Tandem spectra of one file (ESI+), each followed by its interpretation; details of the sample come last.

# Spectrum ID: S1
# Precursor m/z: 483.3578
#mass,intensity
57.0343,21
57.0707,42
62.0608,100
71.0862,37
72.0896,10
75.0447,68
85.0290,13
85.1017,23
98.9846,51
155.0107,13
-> Best ion formula, uncertain: C30H47N2O3+. It comes off at 19.3 min.
Peaks:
  85.1017 C6H13+
  85.0290 C4H5O2+
  75.0447 C3H7O2+
  71.0862 C5H11+
  62.0608 C2H8NO+
  57.0707 C4H9+
  57.0343 C3H5O+

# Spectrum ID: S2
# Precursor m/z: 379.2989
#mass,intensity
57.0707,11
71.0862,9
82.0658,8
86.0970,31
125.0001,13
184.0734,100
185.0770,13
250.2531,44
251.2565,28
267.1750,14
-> By mass alone: 86.0970 C5H12N+, 82.0658 C5H8N+, 71.0862 C5H11+. No confident formula. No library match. It comes off at 21.5 min.

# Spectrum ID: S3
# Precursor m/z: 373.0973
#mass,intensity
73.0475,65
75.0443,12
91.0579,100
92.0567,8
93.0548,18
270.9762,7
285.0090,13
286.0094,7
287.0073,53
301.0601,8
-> Reads as siloxane background ion. It comes off at 21.7 min.

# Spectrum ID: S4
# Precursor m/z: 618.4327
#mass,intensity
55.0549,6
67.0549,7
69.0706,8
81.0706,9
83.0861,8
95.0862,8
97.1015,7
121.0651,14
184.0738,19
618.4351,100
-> By mass alone: 121.0651 C8H9O+, 97.1015 C7H13+, 95.0862 C7H11+, 83.0861 C6H11+, 81.0706 C6H9+, 69.0706 C5H9+, 67.0549 C5H7+, 55.0549 C4H7+. Formula candidates: C34H61NNaO7+ (score 0.09, explains 84%). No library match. It comes off at 19.9 min.

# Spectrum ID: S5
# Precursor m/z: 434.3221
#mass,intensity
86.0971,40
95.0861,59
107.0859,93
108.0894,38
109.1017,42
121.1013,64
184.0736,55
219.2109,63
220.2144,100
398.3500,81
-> By mass alone: 121.1013 C9H13+, 109.1017 C8H13+, 107.0859 C8H11+, 95.0861 C7H11+, 86.0971 C5H12N+. No confident formula. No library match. It comes off at 19.0 min.

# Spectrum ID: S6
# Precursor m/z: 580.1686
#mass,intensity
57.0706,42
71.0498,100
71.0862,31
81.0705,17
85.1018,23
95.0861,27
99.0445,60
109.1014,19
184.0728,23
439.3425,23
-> By mass alone: 109.1014 C8H13+, 99.0445 C5H7O2+, 95.0861 C7H11+, 85.1018 C6H13+, 81.0705 C6H9+, 71.0862 C5H11+, 71.0498 C4H7O+, 57.0706 C4H9+. No confident formula. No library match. It comes off at 19.0 min.

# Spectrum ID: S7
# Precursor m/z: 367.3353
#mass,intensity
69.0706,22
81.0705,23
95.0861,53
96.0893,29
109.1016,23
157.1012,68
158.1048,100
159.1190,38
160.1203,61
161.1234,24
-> By mass alone: 157.1012 C12H13+, 109.1016 C8H13+, 95.0861 C7H11+, 81.0705 C6H9+, 69.0706 C5H9+. No confident formula. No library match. It comes off at 19.2 min.

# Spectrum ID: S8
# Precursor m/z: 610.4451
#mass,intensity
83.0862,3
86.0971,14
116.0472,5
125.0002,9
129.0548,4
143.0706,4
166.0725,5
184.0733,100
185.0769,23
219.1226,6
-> Tentatively the lipid PC O-23:0;O (C31H64NO8P, [M+H]+). It comes off at 19.7 min.
Peaks:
  219.1226 C10H19O5+
  129.0548 C6H9O3+
  125.0002 C2H6O4P+
  86.0971 C5H12N+

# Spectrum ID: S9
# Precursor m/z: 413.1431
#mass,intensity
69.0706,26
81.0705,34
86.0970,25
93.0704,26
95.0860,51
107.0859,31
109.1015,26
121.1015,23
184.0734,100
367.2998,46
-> By mass alone: 121.1015 C9H13+, 109.1015 C8H13+, 107.0859 C8H11+, 95.0860 C7H11+, 93.0704 C7H9+, 86.0970 C5H12N+, 81.0705 C6H9+, 69.0706 C5H9+. No confident formula. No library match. It comes off at 20.1 min.

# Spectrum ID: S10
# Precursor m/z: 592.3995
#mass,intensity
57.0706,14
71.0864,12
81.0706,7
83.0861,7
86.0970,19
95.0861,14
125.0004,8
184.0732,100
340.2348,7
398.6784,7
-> Likely the lipid PC 22:1 (C30H58NO8P, [M+H]+). It comes off at 19.0 min.
Peaks:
  125.0004 C2H6O4P+
  95.0861 C7H11+
  86.0970 C5H12N+
  83.0861 C6H11+
  81.0706 C6H9+
  71.0864 C5H11+
  57.0706 C4H9+

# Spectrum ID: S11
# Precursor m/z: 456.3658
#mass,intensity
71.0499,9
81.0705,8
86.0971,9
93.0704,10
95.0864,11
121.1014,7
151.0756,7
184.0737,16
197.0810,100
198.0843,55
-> By mass alone: 121.1014 C9H13+, 95.0864 C7H11+, 93.0704 C7H9+, 86.0971 C5H12N+, 81.0705 C6H9+, 71.0499 C4H7O+. No confident formula. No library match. It comes off at 19.0 min.

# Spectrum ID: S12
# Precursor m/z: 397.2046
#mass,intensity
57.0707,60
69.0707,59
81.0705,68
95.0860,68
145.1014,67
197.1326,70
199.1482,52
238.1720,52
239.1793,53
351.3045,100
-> Best ion formula, uncertain: C21H33O5S+. It comes off at 19.2 min.
Peaks:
  239.1793 C18H23+
  238.1720 C18H22+•
  199.1482 C15H19+
  197.1326 C15H17+
  145.1014 C11H13+
  95.0860 C7H11+
  81.0705 C6H9+
  69.0707 C5H9+
  57.0707 C4H9+

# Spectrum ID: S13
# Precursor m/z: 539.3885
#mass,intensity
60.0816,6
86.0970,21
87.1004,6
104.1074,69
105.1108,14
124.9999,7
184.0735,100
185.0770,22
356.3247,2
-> By mass alone: 104.1074 C5H14NO+, 86.0970 C5H12N+, 60.0816 C3H10N+. Possible markers: 104.1074 (choline). No confident formula. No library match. It comes off at 19.0 min.

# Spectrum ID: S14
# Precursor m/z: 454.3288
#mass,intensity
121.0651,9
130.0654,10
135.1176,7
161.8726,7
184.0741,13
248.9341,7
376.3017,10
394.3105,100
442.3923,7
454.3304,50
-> Formula candidates: C22H49NO6P+ (score 0.55, explains 52%). If C22H49NO6P+: peaks explained: 394.3105 C20H45NO4P+, 135.1176 C10H15+, 130.0654 C9H8N+, 121.0651 C8H9O+. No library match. It comes off at 21.6 min.

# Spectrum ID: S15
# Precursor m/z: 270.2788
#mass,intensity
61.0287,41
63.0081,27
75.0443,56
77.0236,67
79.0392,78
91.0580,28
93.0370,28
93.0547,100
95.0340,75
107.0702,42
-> Best ion formula, uncertain: C17H36NO+. A better scan would help confirm this. Some main peaks are unassigned, so the spectrum may be mixed. It comes off at 19.3 min.

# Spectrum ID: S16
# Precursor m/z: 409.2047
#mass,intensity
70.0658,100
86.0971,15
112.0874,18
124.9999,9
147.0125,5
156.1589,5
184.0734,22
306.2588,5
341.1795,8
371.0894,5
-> By mass alone: 112.0874 C5H10N3+, 86.0971 C5H12N+, 70.0658 C4H8N+. Possible markers: 70.0658 (proline immonium). No confident formula. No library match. It comes off at 18.9 min.

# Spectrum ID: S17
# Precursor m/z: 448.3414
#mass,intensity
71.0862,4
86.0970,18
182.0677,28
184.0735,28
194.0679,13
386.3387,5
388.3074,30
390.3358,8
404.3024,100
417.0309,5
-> Best ion formula, uncertain: C27H46NO4+. Some main peaks are unassigned, so the spectrum may be mixed. It comes off at 19.1 min.

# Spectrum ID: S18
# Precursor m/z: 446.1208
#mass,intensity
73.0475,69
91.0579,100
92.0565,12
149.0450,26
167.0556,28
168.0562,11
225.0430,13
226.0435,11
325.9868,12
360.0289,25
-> Reads as siloxane background ion. It comes off at 21.7 min.

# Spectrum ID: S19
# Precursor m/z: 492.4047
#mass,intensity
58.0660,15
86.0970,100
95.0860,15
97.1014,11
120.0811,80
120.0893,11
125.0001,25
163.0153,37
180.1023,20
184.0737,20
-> Best ion formula, uncertain: C30H54NO4+. The call may need more than this one scan. It comes off at 20.6 min.
Peaks:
  180.1023 C10H14NO2+
  97.1014 C7H13+
  95.0860 C7H11+

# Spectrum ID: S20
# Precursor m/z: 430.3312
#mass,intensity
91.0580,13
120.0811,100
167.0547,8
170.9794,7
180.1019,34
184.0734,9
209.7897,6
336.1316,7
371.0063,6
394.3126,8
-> Tentatively the lipid FA 18:1 amide of phenylalanine (C27H43NO3, [M+H]+). It comes off at 21.1 min.
Peaks:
  394.3126 C27H40NO+ loss of 2 H2O
  180.1019 C10H14NO2+
  120.0811 C8H10N+

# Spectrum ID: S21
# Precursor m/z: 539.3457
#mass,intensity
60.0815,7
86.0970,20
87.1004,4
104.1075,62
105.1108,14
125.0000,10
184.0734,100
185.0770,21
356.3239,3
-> By mass alone: 104.1075 C5H14NO+, 86.0970 C5H12N+, 60.0815 C3H10N+. Possible markers: 104.1075 (choline). No confident formula. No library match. It comes off at 19.0 min.

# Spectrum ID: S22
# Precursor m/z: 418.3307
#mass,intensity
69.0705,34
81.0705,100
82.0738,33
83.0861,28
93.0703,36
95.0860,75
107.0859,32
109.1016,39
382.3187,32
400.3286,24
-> Likely formula C26H40O3 ([M+NH4]+, ion C26H44NO3+). It comes off at 21.4 min.
Peaks:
  109.1016 C8H13+
  107.0859 C8H11+
  95.0860 C7H11+
  93.0703 C7H9+
  83.0861 C6H11+
  81.0705 C6H9+
  69.0705 C5H9+

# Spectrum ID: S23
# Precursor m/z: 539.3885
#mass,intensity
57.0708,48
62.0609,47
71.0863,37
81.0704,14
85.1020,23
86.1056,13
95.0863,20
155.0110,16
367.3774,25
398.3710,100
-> Neutral losses: C2H8NO4P to 398.3710. By mass alone: 95.0863 C7H11+, 85.1020 C6H13+, 81.0704 C6H9+, 71.0863 C5H11+. No confident formula. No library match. It comes off at 21.2 min.

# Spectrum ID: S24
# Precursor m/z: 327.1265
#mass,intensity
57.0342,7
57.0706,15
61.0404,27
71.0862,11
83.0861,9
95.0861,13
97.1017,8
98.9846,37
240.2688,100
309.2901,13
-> By mass alone: 97.1017 C7H13+, 95.0861 C7H11+, 83.0861 C6H11+, 71.0862 C5H11+, 57.0706 C4H9+, 57.0342 C3H5O+. No confident formula. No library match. It comes off at 19.1 min.

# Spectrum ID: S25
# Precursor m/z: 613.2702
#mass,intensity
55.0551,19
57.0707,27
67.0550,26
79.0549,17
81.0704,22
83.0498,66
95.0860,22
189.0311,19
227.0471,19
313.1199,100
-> By mass alone: 95.0860 C7H11+, 83.0498 C5H7O+, 81.0704 C6H9+, 79.0549 C6H7+, 67.0550 C5H7+. No confident formula. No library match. It comes off at 20.4 min.

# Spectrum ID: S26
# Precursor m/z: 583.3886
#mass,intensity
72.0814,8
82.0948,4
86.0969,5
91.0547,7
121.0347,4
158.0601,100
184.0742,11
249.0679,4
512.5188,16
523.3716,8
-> By mass alone: 91.0547 C7H7+, 72.0814 C4H10N+. No confident formula. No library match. It comes off at 20.3 min.

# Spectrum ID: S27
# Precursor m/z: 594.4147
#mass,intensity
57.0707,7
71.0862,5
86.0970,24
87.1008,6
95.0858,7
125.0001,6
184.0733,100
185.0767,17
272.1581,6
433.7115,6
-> Likely formula C30H60NO8P ([M+H]+, ion C30H61NO8P+). Likely class: Glycerophospholipids. It comes off at 20.1 min.
Peaks:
  125.0001 C2H6O4P+
  95.0858 C7H11+
  86.0970 C5H12N+
  71.0862 C5H11+
  57.0707 C4H9+

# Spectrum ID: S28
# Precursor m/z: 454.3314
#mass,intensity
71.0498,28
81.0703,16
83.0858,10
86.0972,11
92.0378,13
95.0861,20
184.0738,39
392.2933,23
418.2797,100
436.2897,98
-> By mass alone: 95.0861 C7H11+, 86.0972 C5H12N+, 83.0858 C6H11+, 81.0703 C6H9+, 71.0498 C4H7O+. No confident formula. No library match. It comes off at 19.7 min.

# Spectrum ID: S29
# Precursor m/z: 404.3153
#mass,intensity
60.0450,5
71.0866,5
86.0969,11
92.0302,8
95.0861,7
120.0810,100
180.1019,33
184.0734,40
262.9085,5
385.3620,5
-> By mass alone: 120.0810 C8H10N+, 95.0861 C7H11+, 86.0969 C5H12N+, 60.0450 C2H6NO+. Possible markers: 120.0810 (phenylalanine immonium). No confident formula. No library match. It comes off at 20.7 min.

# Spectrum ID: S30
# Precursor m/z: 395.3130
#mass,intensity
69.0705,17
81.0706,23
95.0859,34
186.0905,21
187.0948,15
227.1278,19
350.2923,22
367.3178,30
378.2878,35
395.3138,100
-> Neutral losses: NH3 to 378.2878, CH3NO to 350.2923. By mass alone: 95.0859 C7H11+, 81.0706 C6H9+, 69.0705 C5H9+. No confident formula. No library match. It comes off at 21.2 min.

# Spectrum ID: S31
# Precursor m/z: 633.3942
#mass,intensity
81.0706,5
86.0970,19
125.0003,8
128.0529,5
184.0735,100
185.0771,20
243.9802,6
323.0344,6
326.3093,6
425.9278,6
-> By mass alone: 86.0970 C5H12N+, 81.0706 C6H9+. No confident formula. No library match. It comes off at 19.3 min.

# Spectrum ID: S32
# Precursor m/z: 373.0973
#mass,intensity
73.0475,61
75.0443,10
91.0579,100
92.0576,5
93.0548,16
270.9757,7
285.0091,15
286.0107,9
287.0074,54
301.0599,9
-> Reads as siloxane background ion. It comes off at 20.4 min.

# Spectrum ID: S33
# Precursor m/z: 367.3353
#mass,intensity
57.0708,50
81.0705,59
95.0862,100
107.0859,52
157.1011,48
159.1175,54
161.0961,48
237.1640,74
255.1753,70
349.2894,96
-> Best ion formula, uncertain: C27H43+. It comes off at 20.0 min.
Possible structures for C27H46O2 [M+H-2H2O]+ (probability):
  4beta-hydroxy-cholesterol (LMST01010014), CC(C)CCCC(C)C1CCC2C3CC=C4C(O)C(O)CCC4(C)C3CCC12C: 9%
  20S-Hydroxycholesterol, CC(C)CCCC(C)(O)C1CCC2C3CC=C4CC(O)CCC4(C)C3CCC21C: 4%
  25-Hydroxycholesterol, CC(CCCC(C)(C)O)C1CCC2C3CC=C4CC(O)CCC4(C)C3CCC12C: 3%
  not listed: 84%
Peaks:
  159.1175 C12H15+
  157.1011 C12H13+
  107.0859 C8H11+
  95.0862 C7H11+
  81.0705 C6H9+
  57.0708 C4H9+

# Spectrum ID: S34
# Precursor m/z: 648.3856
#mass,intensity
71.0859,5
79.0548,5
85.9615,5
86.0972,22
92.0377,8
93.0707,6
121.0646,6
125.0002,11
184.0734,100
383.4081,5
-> The ion is C32H59NO10P+. Likely class: Glycerophospholipids. It comes off at 19.2 min.
Peaks:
  125.0002 C2H6O4P+
  121.0646 C8H9O+
  93.0707 C7H9+
  86.0972 C5H12N+
  79.0548 C6H7+
  71.0859 C5H11+

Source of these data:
Organism: Caenorhabditis elegans
MS platform: Q Exactive HF
Study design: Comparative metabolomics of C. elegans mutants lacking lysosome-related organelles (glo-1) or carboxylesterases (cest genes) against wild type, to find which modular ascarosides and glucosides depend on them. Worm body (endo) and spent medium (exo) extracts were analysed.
Sample: material: worm body (endo-metabolome); method: MS2 acquisition: prm; genotype: wild type (N2)
Title: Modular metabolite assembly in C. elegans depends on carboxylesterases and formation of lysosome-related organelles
